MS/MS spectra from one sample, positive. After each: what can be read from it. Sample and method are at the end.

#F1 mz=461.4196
{57.0342 = 0.06 (C3H5O+), 57.0705 = 1.00 (C4H9+), 58.0738 = 0.04, 59.0498 = 0.55 (C3H7O+), 69.0704 = 0.04 (C5H9+), 71.0861 = 0.95 (C5H11+), 72.0893 = 0.04, 74.0970 = 0.08, 83.0861 = 0.05 (C6H11+), 85.1016 = 0.57 (C6H13+), 86.1049 = 0.04, 97.1017 = 0.04 (C7H13+), 99.1171 = 0.07 (C7H15+), 117.0912 = 0.07 (C6H13O2+)}
What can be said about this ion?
Tentative composition C27H57O5+. Estimated probability 0.69. RT = 11.3 min.
Chance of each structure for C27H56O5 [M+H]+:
  CCCCCCCCCCCCCCCOCC(C)OCC(C)OCC(C)OCC(C)O (in silico) 0.15
  none of these 0.85

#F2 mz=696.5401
{57.0706 = 0.25 (C4H9+), 67.0548 = 0.13 (C5H7+), 69.0705 = 0.17 (C5H9+), 71.0861 = 0.12 (C5H11+), 74.0970 = 0.85 (C4H12N+), 81.0704 = 0.20 (C6H9+), 83.0860 = 0.12 (C6H11+), 93.0702 = 0.13 (C7H9+), 95.0860 = 0.21 (C7H11+), 107.0858 = 0.13 (C8H11+), 109.1014 = 0.13 (C8H13+), 262.2527 = 1.00 (C18H32N+), 263.2565 = 0.20, 276.2690 = 0.12 (C19H34N+)}
Best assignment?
The ion is C40H74NO8+. Likely class: Sphingolipids. Estimated probability 0.91. RT = 11.2 min

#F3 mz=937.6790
{67.0549 = 0.04 (C5H7+), 69.0705 = 0.06 (C5H9+), 74.0970 = 0.37, 81.0703 = 0.08 (C6H9+), 83.0861 = 0.04 (C6H11+), 93.0701 = 0.05 (C7H9+), 95.0859 = 0.09 (C7H11+), 107.0859 = 0.06 (C8H11+), 109.1015 = 0.09 (C8H13+), 119.0857 = 0.04 (C9H11+), 121.1017 = 0.05, 191.1793 = 0.04 (C14H23+), 303.3318 = 0.05, 937.6791 = 1.00 (C48H98NaO15+ (precursor))}
Annotation?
Tentative composition C48H98NaO15+. Another ion of the same compound would help confirm this. Estimated probability 0.64. RT = 11.2 min

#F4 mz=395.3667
{57.0705 = 0.48 (C4H9+), 69.0704 = 0.78 (C5H9+), 71.0861 = 0.44 (C5H11+), 81.0705 = 1.00 (C6H9+), 83.0860 = 0.39 (C6H11+), 95.0859 = 0.64 (C7H11+), 97.1013 = 0.31 (C7H13+), 107.0861 = 0.30 (C8H11+), 109.1015 = 0.51 (C8H13+), 131.0852 = 0.29, 133.1010 = 0.32, 145.1010 = 0.66, 147.1166 = 0.42, 159.1169 = 0.37}
Which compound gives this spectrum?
Ion C29H47+, likely [M+H-2H2O]+ of C29H50O2; structure open. Likely class: Steroids and steroid derivatives. Estimated probability 0.85. RT = 11.2 min

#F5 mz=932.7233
{69.0703 = 0.17 (C5H9+), 71.0861 = 1.00 (C5H11+), 74.0970 = 0.62, 81.0703 = 0.19 (C6H9+), 85.1017 = 0.63 (C6H13+), 89.0601 = 0.16 (C4H9O2+), 93.0700 = 0.13 (C7H9+), 95.0858 = 0.20 (C7H11+), 97.1013 = 0.10 (C7H13+), 109.1011 = 0.12 (C8H13+), 117.0907 = 0.14 (C6H13O2+), 121.1009 = 0.10, 135.1165 = 0.10, 191.1796 = 0.14 (C14H23+)}
Annotation?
Tentative composition C48H102NO15+. A better scan would help confirm this. Estimated probability 0.81. RT = 11.2 min

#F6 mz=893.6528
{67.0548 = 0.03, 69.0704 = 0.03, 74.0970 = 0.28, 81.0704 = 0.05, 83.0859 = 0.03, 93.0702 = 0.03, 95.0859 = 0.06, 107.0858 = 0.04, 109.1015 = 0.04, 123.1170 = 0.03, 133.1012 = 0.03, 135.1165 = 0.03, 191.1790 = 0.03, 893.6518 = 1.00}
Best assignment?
Small ions: 109.1015 C8H13+, 107.0858 C8H11+, 95.0859 C7H11+, 93.0702 C7H9+, 83.0859 C6H11+. RT = 11.2 min

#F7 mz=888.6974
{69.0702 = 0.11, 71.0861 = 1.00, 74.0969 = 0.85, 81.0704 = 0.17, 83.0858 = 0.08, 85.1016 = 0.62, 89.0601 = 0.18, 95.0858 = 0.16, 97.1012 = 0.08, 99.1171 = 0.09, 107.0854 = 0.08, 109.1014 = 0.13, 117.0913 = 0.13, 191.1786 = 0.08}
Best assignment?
Small ions: 117.0913 C6H13O2+, 109.1014 C8H13+, 107.0854 C8H11+, 99.1171 C7H15+, 97.1012 C7H13+, 95.0858 C7H11+, 89.0601 C4H9O2+, 85.1016 C6H13+, 83.0858 C6H11+, 81.0704 C6H9+, 74.0969 C4H12N+, 69.0702 C5H9+. RT = 11.2 min

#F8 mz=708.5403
{55.0549 = 0.15 (C4H7+), 57.0705 = 0.30 (C4H9+), 67.0548 = 0.17 (C5H7+), 69.0704 = 0.33 (C5H9+), 74.0970 = 1.00 (C4H12N+), 81.0704 = 0.33 (C6H9+), 83.0859 = 0.21 (C6H11+), 95.0858 = 0.27 (C7H11+), 97.1015 = 0.16 (C7H13+), 105.0703 = 0.16 (C8H9+), 109.1013 = 0.21 (C8H13+), 252.2319 = 0.29 (C16H30NO+), 276.2683 = 0.95 (C19H34N+), 277.2722 = 0.23}
What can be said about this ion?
Tentative composition C41H74NO8+. Estimated probability 0.77. RT = 11.1 min

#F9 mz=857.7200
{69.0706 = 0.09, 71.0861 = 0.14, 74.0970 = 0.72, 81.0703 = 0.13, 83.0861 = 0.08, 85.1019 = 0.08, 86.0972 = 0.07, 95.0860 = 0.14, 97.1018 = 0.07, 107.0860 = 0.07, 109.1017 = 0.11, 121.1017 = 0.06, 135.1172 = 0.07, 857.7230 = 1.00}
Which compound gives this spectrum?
Small ions: 109.1017 C8H13+, 107.0860 C8H11+, 95.0860 C7H11+, 81.0703 C6H9+. RT = 11.3 min

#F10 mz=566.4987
{57.0342 = 0.05 (C3H5O+), 57.0705 = 1.00 (C4H9+), 58.0739 = 0.04, 59.0498 = 0.67 (C3H7O+), 69.0705 = 0.04, 71.0861 = 0.94 (C5H11+), 72.0894 = 0.05, 85.1016 = 0.59 (C6H13+), 86.1050 = 0.03, 97.1016 = 0.03, 99.1172 = 0.08 (C7H15+), 113.1326 = 0.05 (C8H17+), 117.0912 = 0.18 (C6H13O2+), 127.1481 = 0.03}
Which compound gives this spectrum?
Ion C31H68NO7+, likely [M+NH4]+ of C31H64O7; structure open. Estimated probability 0.82. RT = 11.2 min.
Chance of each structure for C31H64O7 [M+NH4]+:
  CCCCCCCCCCCCCCCOCC(C)OCC(C)OCC(C)OCC(C)OCCOCCO 0.11
  CCCCCCCCCCCCCCCCOCC(C)OCC(C)OCC(C)OCCOCCOCCO (in silico) 0.07
  CCCCCCCCCCCCCOCC(C)OCC(C)OCC(C)OCC(C)OCC(C)OCC(C)O (in silico) 0.05
  none of these 0.77

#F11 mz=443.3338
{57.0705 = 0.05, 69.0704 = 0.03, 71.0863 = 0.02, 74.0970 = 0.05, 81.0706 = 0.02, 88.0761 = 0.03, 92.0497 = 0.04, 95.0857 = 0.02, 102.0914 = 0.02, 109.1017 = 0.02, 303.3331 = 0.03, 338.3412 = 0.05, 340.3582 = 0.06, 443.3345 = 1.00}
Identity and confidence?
The ion is C23H48NaO6+. Another ion of the same compound would help confirm this. RT = 11.2 min

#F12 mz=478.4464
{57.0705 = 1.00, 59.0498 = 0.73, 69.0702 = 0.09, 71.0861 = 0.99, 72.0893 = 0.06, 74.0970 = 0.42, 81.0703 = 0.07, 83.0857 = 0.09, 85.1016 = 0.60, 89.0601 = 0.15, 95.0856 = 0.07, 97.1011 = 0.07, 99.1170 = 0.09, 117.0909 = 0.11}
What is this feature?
Small ions: 117.0909 C6H13O2+, 99.1170 C7H15+, 97.1011 C7H13+, 95.0856 C7H11+, 89.0601 C4H9O2+, 85.1016 C6H13+, 83.0857 C6H11+, 81.0703 C6H9+, 74.0970 C4H12N+, 69.0702 C5H9+. RT = 11.3 min

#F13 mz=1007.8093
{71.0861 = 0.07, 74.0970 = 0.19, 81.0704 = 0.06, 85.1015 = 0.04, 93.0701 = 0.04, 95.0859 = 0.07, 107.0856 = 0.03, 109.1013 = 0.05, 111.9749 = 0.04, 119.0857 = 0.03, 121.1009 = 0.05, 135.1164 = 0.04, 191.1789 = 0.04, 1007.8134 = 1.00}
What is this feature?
Small ions: 119.0857 C9H11+, 109.1013 C8H13+, 107.0856 C8H11+, 95.0859 C7H11+, 93.0701 C7H9+, 85.1015 C6H13+, 81.0704 C6H9+, 71.0861 C5H11+. RT = 11.3 min

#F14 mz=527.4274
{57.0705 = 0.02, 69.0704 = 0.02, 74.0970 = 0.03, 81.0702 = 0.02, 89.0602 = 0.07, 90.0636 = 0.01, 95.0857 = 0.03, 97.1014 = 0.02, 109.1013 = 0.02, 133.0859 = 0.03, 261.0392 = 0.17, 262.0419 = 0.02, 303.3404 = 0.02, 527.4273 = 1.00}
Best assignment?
The ion is C29H60NaO6+. Another ion of the same compound would help confirm this. RT = 11.2 min

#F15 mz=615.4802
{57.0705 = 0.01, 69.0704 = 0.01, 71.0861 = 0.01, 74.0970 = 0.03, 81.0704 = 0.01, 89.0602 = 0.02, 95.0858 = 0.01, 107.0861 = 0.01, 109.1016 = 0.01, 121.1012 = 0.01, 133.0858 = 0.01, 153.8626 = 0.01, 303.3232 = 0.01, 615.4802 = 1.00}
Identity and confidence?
Small ions: 109.1016 C8H13+, 107.0861 C8H11+, 95.0858 C7H11+, 89.0602 C4H9O2+, 81.0704 C6H9+, 71.0861 C5H11+. RT = 11.1 min

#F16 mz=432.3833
{57.0704 = 0.04 (C4H9+), 65.0391 = 0.02 (C5H5+), 69.0704 = 0.02 (C5H9+), 71.0860 = 0.02 (C5H11+), 74.0969 = 0.05 (C4H12N+), 81.0705 = 0.03 (C6H9+), 89.0598 = 0.02, 92.0499 = 0.42 (C6H6N+), 94.0653 = 0.02 (C6H8N+), 95.0861 = 0.03 (C7H11+), 109.1012 = 0.02 (C8H13+), 110.0600 = 0.11 (C6H8NO+), 303.3207 = 0.06, 432.3831 = 1.00 (C28H50NO2+ (precursor))}
Best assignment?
A weak lead: FA 22:0 ester of 3-pyridinemethanol, C28H49NO2, [M+H]+. Estimated probability 0.50. RT = 11.2 min

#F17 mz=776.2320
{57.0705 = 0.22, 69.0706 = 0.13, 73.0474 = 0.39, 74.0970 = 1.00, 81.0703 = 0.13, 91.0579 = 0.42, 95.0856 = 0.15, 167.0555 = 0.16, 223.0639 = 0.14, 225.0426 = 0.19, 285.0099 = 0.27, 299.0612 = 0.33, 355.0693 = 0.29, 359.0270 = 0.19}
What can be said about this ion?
Likely siloxane background ion. Estimated probability 0.95. RT = 11.2 min

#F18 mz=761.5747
{57.0705 = 0.03 (C4H9+), 69.0705 = 0.02 (C5H9+), 74.0970 = 0.12, 81.0704 = 0.05 (C6H9+), 93.0704 = 0.02 (C7H9+), 95.0859 = 0.06 (C7H11+), 107.0856 = 0.03 (C8H11+), 109.1014 = 0.04 (C8H13+), 121.1013 = 0.02, 123.1168 = 0.02, 135.1161 = 0.02, 136.0616 = 0.05, 149.1324 = 0.02 (C11H17+), 761.5739 = 1.00 (C40H82NaO11+ (precursor))}
Best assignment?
Ion C40H82NaO11+, likely [M+Na]+ of C40H82O11; structure open. Likely class: Organooxygen compounds. Another ion of the same compound would help confirm this. Estimated probability 0.82. RT = 11.2 min

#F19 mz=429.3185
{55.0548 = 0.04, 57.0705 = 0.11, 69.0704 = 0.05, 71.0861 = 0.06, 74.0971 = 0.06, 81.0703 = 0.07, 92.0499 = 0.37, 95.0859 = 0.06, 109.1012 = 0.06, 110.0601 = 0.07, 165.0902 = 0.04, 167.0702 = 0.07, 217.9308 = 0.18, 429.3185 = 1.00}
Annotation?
The ion is C22H46NaO6+. Another ion of the same compound would help confirm this. RT = 11.2 min

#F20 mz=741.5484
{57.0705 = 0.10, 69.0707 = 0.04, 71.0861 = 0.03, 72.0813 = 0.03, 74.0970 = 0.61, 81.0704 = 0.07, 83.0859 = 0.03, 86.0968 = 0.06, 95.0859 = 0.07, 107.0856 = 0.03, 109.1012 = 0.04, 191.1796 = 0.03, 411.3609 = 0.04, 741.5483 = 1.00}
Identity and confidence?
Small ions: 109.1012 C8H13+, 95.0859 C7H11+, 86.0968 C5H12N+, 83.0859 C6H11+, 81.0704 C6H9+, 72.0813 C4H10N+. RT = 11.3 min

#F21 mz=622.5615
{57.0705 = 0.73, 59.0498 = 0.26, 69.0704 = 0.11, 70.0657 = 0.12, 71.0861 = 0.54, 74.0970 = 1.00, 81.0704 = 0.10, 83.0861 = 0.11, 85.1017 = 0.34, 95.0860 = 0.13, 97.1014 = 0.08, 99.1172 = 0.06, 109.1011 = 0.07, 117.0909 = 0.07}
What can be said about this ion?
Small ions: 117.0909 C6H13O2+, 109.1011 C8H13+, 99.1172 C7H15+, 97.1014 C7H13+, 95.0860 C7H11+, 85.1017 C6H13+, 83.0861 C6H11+. RT = 11.2 min

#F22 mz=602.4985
{57.0706 = 0.23 (C4H9+), 60.0451 = 1.00 (C2H6NO+), 67.0547 = 0.20 (C5H7+), 74.0971 = 0.46 (C4H12N+), 81.0705 = 0.30 (C6H9+), 93.0701 = 0.18 (C7H9+), 95.0859 = 0.21 (C7H11+), 136.0755 = 0.22 (C8H10NO+), 137.0597 = 0.29 (C8H9O2+), 142.0862 = 0.18 (C7H12NO2+), 154.0864 = 0.59 (C8H12NO2+), 172.0970 = 0.41 (C8H14NO3+), 190.1073 = 0.18 (C8H16NO4+), 584.4858 = 0.26}
Identity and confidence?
Tentative composition C34H68NO7+. Estimated probability 0.60. RT = 11.2 min

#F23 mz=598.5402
{57.0706 = 0.18 (C4H9+), 59.0498 = 0.10 (C3H7O+), 60.0450 = 0.08, 69.0704 = 0.08 (C5H9+), 71.0859 = 0.07 (C5H11+), 74.0970 = 1.00, 75.1002 = 0.07, 81.0705 = 0.14 (C6H9+), 83.0861 = 0.07 (C6H11+), 89.0602 = 0.38, 95.0860 = 0.14 (C7H11+), 109.1014 = 0.09 (C8H13+), 133.0860 = 0.18, 553.4466 = 0.12}
Annotation?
Tentative composition C36H72NO5+. The call may need more than this one scan. Estimated probability 0.75. RT = 11.2 min

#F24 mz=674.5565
{57.0706 = 0.29 (C4H9+), 60.0451 = 0.46 (C2H6NO+), 67.0548 = 0.18 (C5H7+), 69.0705 = 0.20 (C5H9+), 74.0970 = 0.80 (C4H12N+), 81.0704 = 0.32 (C6H9+), 95.0859 = 0.35 (C7H11+), 109.1015 = 0.20 (C8H13+), 136.0617 = 0.78, 242.2472 = 0.47 (C15H32NO+), 252.2682 = 0.34 (C17H34N+), 270.2788 = 0.57 (C17H36NO+), 494.4929 = 1.00 (C32H64NO2+), 495.4970 = 0.45}
Which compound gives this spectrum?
Ion C38H76NO8+, likely [M+H]+ of C38H75NO8; structure open. Likely class: Sphingolipids. Estimated probability 0.91. RT = 11.2 min

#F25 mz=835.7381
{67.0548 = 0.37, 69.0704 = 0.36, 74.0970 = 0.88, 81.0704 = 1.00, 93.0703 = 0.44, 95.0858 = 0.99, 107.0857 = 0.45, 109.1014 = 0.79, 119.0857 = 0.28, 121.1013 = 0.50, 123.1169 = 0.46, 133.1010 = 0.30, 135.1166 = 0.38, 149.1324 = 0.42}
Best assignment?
Small ions: 149.1324 C11H17+, 119.0857 C9H11+, 109.1014 C8H13+, 107.0857 C8H11+, 95.0858 C7H11+, 93.0703 C7H9+, 81.0704 C6H9+, 74.0970 C4H12N+. RT = 11.3 min

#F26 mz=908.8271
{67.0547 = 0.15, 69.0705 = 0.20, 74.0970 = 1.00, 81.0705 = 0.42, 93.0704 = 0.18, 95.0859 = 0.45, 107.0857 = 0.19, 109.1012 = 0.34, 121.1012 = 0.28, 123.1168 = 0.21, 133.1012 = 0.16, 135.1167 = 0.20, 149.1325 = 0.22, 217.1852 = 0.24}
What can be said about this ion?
Small ions: 149.1325 C11H17+, 109.1012 C8H13+, 107.0857 C8H11+, 95.0859 C7H11+, 93.0704 C7H9+, 67.0547 C5H7+. RT = 11.3 min

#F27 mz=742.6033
{57.0706 = 1.00 (C4H9+), 59.0498 = 0.37 (C3H7O+), 69.0705 = 0.09 (C5H9+), 71.0861 = 0.91 (C5H11+), 74.0970 = 0.98, 81.0705 = 0.08 (C6H9+), 83.0861 = 0.08 (C6H11+), 85.1017 = 0.59 (C6H13+), 89.0602 = 0.23, 95.0859 = 0.10 (C7H11+), 97.1014 = 0.08 (C7H13+), 99.1176 = 0.08 (C7H15+), 117.0912 = 0.09 (C6H13O2+), 133.0860 = 0.10}
What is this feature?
Tentative composition C39H84NO11+. Likely class: Organooxygen compounds. Estimated probability 0.87. RT = 11.1 min

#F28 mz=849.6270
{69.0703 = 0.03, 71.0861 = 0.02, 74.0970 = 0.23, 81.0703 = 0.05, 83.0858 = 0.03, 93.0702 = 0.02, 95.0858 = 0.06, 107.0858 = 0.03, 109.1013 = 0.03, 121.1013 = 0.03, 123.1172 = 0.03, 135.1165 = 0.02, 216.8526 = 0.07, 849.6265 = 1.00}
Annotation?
The ion is C44H90NaO13+. Another ion of the same compound would help confirm this. RT = 11.2 min

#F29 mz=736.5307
{57.0705 = 0.15 (C4H9+), 69.0703 = 0.03, 71.0857 = 0.04, 74.0970 = 1.00 (C4H12N+), 75.1003 = 0.04, 81.0703 = 0.05 (C6H9+), 83.0860 = 0.02, 93.0699 = 0.03, 95.0861 = 0.07 (C7H11+), 109.1012 = 0.03, 217.2206 = 0.07, 439.2026 = 0.03, 495.2684 = 0.04, 736.5305 = 0.56 (C40H75NNaO9+ (precursor))}
Best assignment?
A weak lead: HexCer 34:2;O3, C40H75NO9, [M+Na]+. Another ion of the same compound would help confirm this. Estimated probability 0.68. RT = 11.2 min

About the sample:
Source given for the study: environmental samples
Instrument: Q Exactive HF
Study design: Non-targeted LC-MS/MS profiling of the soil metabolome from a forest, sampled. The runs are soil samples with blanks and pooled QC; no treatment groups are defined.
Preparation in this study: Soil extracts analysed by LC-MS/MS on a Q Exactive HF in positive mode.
Run details: setting: forest; material: forest soil; method: positive mode LC-MS/MS, Q Exactive HF
Title: Tuebingen Forest Soil Meta-Metabolome
